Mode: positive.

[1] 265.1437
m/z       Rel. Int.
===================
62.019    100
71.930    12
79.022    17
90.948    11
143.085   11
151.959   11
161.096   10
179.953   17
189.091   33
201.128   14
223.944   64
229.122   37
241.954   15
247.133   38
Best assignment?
Ion formula probably C15H21O4+. Some main peaks are unassigned, so the spectrum may be mixed.

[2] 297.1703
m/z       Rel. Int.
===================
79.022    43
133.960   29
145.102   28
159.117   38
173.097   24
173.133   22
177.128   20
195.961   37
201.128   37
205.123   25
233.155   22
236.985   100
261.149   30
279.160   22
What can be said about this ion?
C16H25O5+; most likely C16H24O5 as [M+H]+. No structure assigned.

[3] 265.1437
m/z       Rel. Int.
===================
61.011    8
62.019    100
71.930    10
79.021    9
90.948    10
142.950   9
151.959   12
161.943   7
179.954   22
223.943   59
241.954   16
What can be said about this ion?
Ion formula probably C15H21O4+. Some main peaks are unassigned, so the spectrum may be mixed.

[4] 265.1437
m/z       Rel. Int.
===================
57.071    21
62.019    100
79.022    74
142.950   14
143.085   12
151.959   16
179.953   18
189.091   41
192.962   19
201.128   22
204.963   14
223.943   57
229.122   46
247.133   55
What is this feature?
Ion formula probably C15H21O4+. Some main peaks are unassigned, so the spectrum may be mixed.

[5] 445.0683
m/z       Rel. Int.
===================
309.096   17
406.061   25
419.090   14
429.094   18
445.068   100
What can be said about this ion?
Ion formula probably C22H18ClO8+. This scan alone may not settle the call.

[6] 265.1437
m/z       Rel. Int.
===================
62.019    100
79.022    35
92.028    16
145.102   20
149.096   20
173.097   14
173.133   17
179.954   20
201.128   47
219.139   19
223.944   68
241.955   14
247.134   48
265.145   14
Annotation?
Ion formula probably C15H21O4+. Some main peaks are unassigned, so the spectrum may be mixed.

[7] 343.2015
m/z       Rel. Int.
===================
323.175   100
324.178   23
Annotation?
Ion formula probably C20H27N2O3+.

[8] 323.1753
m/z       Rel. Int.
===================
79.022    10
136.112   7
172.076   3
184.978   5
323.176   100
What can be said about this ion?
The ion is C20H23N2O2+. This scan alone may not settle the call.

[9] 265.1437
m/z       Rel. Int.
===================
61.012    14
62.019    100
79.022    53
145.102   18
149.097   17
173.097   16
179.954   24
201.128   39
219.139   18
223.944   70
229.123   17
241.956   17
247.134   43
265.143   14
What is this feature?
Ion formula probably C15H21O4+. Some main peaks are unassigned, so the spectrum may be mixed.

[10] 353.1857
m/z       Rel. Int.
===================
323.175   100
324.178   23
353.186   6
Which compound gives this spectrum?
C21H25N2O3+; most likely C21H24N2O3 as [M+H]+. No structure assigned.
Structure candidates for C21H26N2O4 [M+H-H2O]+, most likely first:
6% CC=C1CN(C)C2CC3(C(=O)N(OC)c4cc(O)ccc43)C3CC1C2CO3
4% Humantenirine, CC=C1CNC2CC3(C(=O)N(OC)c4cc(OC)ccc43)C3CC1C2CO3
90% something else
Assigned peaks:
353.186 C21H25N2O3+ (precursor)
323.175 C20H23N2O2+

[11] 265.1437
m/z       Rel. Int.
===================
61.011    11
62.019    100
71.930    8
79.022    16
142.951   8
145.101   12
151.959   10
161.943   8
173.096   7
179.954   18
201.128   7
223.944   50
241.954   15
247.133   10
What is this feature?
Ion formula probably C15H21O4+. Some main peaks are unassigned, so the spectrum may be mixed.

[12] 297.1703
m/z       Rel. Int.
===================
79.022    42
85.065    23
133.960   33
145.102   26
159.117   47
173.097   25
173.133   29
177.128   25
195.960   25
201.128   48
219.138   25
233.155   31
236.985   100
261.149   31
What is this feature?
C16H25O5+; most likely C16H24O5 as [M+H]+. No structure assigned.
Assigned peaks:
261.149 C16H21O3+
219.138 C14H19O2+
201.128 C14H17O+
177.128 C12H17O+
173.133 C13H17+
159.117 C12H15+
145.102 C11H13+
85.065 C5H9O+

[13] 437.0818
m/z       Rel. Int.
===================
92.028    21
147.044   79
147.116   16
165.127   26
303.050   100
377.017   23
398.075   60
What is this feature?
Low-mass fragments fit 165.127 C11H17O+, 147.116 C11H15+.

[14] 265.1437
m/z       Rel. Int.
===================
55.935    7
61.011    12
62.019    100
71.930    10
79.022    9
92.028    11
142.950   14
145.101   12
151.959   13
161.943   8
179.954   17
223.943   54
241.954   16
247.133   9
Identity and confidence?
Ion formula probably C15H21O4+. Some main peaks are unassigned, so the spectrum may be mixed.

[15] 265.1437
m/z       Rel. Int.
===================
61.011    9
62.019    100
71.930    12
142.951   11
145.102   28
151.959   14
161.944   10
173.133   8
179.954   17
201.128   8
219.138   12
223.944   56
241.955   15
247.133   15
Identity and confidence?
Ion formula probably C15H21O4+. Some main peaks are unassigned, so the spectrum may be mixed.
